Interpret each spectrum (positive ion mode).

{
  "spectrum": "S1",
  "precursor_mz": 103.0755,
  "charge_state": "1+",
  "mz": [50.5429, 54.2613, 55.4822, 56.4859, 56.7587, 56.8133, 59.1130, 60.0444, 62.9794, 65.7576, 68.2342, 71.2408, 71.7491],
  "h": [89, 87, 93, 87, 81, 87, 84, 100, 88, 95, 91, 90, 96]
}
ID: The ion is C5H11O2+. A better scan would help confirm this. Much of the strong signal is not assigned to this ion. It comes off at 9.3 min. Collision energy 35.

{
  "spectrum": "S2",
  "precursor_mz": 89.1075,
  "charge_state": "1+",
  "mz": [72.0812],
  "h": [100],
  "ion": ["C4H10N+ (NH3 lost)"]
}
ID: C4H13N2+; most likely C4H12N2 as [M+H]+. No structure assigned. Class: Organonitrogen compounds. (p = 0.77). It comes off at 9.3 min. Collision energy 35.
Ranked candidates for C4H12N2 [M+H]+: Putrescine, NCCCCN: 0.08; 1,1-Dimethylethylenediamine, CN(C)CCN: 0.05; N'-methylpropane-1,3-diamine, CNCCCN: 0.04; N-Ethylethylenediamine, CCNCCN: 0.04; something else: 0.79

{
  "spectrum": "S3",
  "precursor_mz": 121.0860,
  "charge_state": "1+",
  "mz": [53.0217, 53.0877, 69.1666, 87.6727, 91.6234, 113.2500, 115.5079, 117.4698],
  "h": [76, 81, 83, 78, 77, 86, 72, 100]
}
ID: Best ion formula, uncertain: C5H13O3+. A better scan would help confirm this. Much of the strong signal is not assigned to this ion. It comes off at 9.3 min. Collision energy 35.

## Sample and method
Species: Vibrio cholerae
Mass spectrometer: Thermo Fusion Orbitrap
Sample: strain: N16961 background; method: hilic pos; material: bacterial cells; sample source: Bacterial origin; factor: mutanat
Dataset: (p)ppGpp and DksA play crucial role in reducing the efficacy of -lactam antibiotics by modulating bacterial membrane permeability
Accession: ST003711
